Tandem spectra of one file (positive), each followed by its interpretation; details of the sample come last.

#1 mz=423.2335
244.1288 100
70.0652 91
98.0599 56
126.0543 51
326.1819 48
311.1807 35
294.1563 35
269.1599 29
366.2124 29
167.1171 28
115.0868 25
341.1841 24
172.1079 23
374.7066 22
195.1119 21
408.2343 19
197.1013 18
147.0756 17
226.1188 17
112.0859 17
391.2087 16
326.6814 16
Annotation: Mass differences fit CH4O to 391.2087. Low-mass fragments fit 147.0756 C5H11N2O3+, 115.0868 C5H11N2O+, 70.0652 C4H8N+. Commonly read as 70.0652 (proline immonium), though other structures fit. RT = 2.4 min

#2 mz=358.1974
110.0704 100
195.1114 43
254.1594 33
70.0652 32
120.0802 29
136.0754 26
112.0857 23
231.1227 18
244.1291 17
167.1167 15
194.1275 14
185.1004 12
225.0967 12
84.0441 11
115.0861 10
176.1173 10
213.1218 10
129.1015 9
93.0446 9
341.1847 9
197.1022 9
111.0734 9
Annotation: Low-mass fragments fit 120.0802 C8H10N+, 115.0861 C5H11N2O+, 110.0704 C5H8N3+, 93.0446 C5H5N2+, 84.0441 C4H6NO+, 70.0652 C4H8N+. Commonly read as 120.0802 (phenylalanine immonium), 110.0704 (histidine immonium), 70.0652 (proline immonium), though other structures fit. RT = 2.4 min

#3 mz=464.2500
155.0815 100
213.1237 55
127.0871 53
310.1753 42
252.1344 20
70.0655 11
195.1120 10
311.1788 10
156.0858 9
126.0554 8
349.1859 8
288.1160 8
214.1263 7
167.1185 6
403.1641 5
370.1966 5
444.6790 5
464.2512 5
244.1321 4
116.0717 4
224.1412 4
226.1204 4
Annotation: Likely NCC(=O)N1CCCC1C(=O)N1CCCC1C(=O)N1CCCC1C(=O)N1CCCC1C(=O)O or a close isomer (C22H33N5O6, [M+H]+). Class: Polypeptides. RT = 2.1 min.
Peaks: 70.0655: C4H8N+ | 126.0554: C6H8NO2+ | 127.0871: C6H11N2O+ | 155.0815: C7H11N2O2+ | 167.1185: C9H15N2O+ | 195.1120: C10H15N2O2+ | 213.1237: C10H17N2O3+ | 252.1344: C12H18N3O3+ | 310.1753: C15H24N3O4+ | 349.1859: C17H25N4O4+ | 370.1966: C17H28N3O6+ (loss of C5H6N2) | 464.2512: C22H34N5O6+ (precursor)
Possible structures for C22H33N5O6 [M+H]+ (probability): NCC(=O)N1CCCC1C(=O)N1CCCC1C(=O)N1CCCC1C(=O)N1CCCC1C(=O)O: 73% | none of these: 27%

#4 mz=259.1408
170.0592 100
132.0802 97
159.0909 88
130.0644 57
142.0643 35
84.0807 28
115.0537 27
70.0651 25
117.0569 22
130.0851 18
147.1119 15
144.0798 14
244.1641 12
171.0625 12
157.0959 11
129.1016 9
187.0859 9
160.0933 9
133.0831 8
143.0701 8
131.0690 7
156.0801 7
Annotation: Low-mass fragments fit 147.1119 C6H15N2O2+, 132.0802 C9H10N+, 84.0807 C5H10N+, 70.0651 C4H8N+. Commonly read as 84.0807 (lysine or pipecolate immonium), 70.0651 (proline immonium), though other structures fit. RT = 2.4 min

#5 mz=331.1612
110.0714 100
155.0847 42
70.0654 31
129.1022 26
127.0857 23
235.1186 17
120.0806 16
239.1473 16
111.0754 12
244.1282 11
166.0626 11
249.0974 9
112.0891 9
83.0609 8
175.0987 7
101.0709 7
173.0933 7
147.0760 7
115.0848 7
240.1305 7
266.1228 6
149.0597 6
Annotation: Ion C13H23N4O6+, likely [M+H]+ of C13H22N4O6; structure open. This scan alone may not settle the call. RT = 2.2 min.
Peaks: 70.0654: C4H8N+ | 83.0609: C4H7N2+ | 101.0709: C4H9N2O+ | 110.0714: C5H8N3+ | 120.0806: C8H10N+ | 127.0857: C6H11N2O+ | 147.0760: C5H11N2O3+ | 149.0597: C9H9O2+ | 166.0626: C9H10O3+• | 175.0987: C9H11N4+ | 244.1282: C10H18N3O4+ (loss of C3H5NO2) | 249.0974: C11H13N4O3+ (loss of C2H10O3)

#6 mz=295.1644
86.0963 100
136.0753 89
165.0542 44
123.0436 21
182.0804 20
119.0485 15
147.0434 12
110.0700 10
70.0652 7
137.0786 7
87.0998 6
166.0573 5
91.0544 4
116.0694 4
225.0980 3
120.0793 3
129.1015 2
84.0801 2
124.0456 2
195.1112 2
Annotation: [M+H]+ of C15H22N2O4; a weak lead is H-Leu-Tyr-OH, CC(C)CC(N)C(=O)NC(Cc1ccc(O)cc1)C(=O)O or something close to it. RT = 2.4 min.
Peaks: 70.0652: C4H8N+ | 86.0963: C5H12N+ | 91.0544: C7H7+ | 119.0485: C8H7O+ | 123.0436: C7H7O2+ | 136.0753: C8H10NO+ | 147.0434: C9H7O2+ | 165.0542: C9H9O3+ | 182.0804: C9H12NO3+
Possible structures for C15H22N2O4 [M+H]+ (probability): H-Leu-Tyr-OH, CC(C)CC(N)C(=O)NC(Cc1ccc(O)cc1)C(=O)O: 57% | Ile-Tyr, CCC(C)C(N)C(=O)NC(Cc1ccc(O)cc1)C(=O)O: 9% | none of these: 34%

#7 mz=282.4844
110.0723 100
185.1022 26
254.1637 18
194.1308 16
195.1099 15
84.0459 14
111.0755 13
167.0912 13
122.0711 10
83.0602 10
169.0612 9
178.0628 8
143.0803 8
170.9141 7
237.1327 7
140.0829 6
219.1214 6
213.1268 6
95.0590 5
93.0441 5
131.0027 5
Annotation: Unknown. RT = 1.8 min

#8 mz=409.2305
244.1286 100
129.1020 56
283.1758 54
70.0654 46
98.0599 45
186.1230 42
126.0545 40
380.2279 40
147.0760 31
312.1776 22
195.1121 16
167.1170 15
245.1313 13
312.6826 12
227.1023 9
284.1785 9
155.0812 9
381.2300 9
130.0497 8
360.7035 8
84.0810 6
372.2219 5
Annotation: Low-mass fragments fit 147.0760 C5H11N2O3+, 130.0497 C5H8NO3+, 84.0810 C5H10N+, 70.0654 C4H8N+. Commonly read as 70.0654 (proline immonium), though other structures fit. RT = 2.2 min

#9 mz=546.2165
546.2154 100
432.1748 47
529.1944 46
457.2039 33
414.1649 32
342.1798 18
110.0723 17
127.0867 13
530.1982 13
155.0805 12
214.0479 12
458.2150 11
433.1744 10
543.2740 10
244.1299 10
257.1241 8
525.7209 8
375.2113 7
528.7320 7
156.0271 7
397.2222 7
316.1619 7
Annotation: Ion C23H33N5NaO9+, likely [M+Na]+ of C23H33N5O9; structure open. Class: Polypeptides. This scan alone may not settle the call. RT = 2.0 min.
Peaks: 127.0867: C6H11N2O+ | 214.0479: C10H9NNaO3+ | 375.2113: C17H31N2O7+ | 457.2039: C21H30N4NaO6+ (loss of C2H3NO3) | 458.2150: C20H32N3O9+ (loss of C3HN2Na) | 546.2154: C23H33N5NaO9+ (precursor)
Possible structures for C23H33N5O9 [M+Na]+ (probability): CC(C)CC(N)C(=O)NC(Cc1ccc(O)cc1)C(=O)NC(CC(=O)O)C(=O)NC(CC(N)=O)C(=O)O (in silico): 7% | CCC(C)C(N)C(=O)NC(Cc1ccc(O)cc1)C(=O)NC(CC(=O)O)C(=O)NC(CC(N)=O)C(=O)O (in silico): 6% | none of these: 87%

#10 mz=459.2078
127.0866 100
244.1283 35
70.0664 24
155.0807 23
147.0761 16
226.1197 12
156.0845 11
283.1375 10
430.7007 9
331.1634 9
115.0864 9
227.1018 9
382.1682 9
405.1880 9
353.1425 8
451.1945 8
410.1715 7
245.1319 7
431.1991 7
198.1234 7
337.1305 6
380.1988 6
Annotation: Low-mass fragments fit 147.0761 C5H11N2O3+, 115.0864 C5H11N2O+. RT = 2.0 min

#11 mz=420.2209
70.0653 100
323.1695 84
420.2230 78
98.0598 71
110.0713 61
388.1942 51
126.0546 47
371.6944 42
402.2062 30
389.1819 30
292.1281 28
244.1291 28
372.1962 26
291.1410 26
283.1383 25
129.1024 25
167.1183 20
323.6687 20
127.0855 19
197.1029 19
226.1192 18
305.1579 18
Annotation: Mass differences fit CH4O to 388.1942. Low-mass fragments fit 167.1183 C9H15N2O+, 70.0653 C4H8N+. Commonly read as 70.0653 (proline immonium), though other structures fit. RT = 2.2 min

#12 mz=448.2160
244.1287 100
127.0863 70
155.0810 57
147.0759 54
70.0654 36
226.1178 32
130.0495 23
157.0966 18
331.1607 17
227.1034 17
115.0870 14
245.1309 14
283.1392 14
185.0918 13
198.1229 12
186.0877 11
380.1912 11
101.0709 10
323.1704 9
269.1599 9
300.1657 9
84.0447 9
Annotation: Low-mass fragments fit 147.0759 C5H11N2O3+, 130.0495 C5H8NO3+, 115.0870 C5H11N2O+, 101.0709 C4H9N2O+, 84.0447 C4H6NO+, 70.0654 C4H8N+. Commonly read as 70.0654 (proline immonium), though other structures fit. RT = 2.2 min

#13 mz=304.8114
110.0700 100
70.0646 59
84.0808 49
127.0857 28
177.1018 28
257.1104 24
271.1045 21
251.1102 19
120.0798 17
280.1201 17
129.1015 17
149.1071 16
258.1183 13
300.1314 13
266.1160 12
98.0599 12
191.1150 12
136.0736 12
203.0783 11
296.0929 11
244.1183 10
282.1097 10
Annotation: Low-mass fragments fit 84.0808 C5H10N+, 70.0646 C4H8N+. Commonly read as 84.0808 (lysine or pipecolate immonium), 70.0646 (proline immonium), though other structures fit. RT = 2.4 min

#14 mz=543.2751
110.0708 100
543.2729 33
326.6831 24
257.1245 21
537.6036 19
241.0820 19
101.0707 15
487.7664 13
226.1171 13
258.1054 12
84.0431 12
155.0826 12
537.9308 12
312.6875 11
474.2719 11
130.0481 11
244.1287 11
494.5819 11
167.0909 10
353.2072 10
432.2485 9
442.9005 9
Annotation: Low-mass fragments fit 110.0708 C5H8N3+, 101.0707 C4H9N2O+. Commonly read as 110.0708 (histidine immonium), though other structures fit. RT = 2.2 min

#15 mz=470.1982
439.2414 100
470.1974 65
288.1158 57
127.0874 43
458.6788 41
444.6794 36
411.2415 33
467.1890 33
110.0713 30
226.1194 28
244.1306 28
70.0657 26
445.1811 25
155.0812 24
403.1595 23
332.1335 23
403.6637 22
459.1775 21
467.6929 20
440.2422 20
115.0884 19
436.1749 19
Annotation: Low-mass fragments fit 127.0874 C6H11N2O+, 70.0657 C4H8N+. Commonly read as 70.0657 (proline immonium), though other structures fit. RT = 2.1 min

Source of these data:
Source: Homo sapiens
Acquired on: maXis
Preparation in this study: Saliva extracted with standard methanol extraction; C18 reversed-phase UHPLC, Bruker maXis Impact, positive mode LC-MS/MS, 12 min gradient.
Run details: extract: methanol; time: time point 3; material: saliva
Study: SEED - Saliva Metabolomics
MassIVE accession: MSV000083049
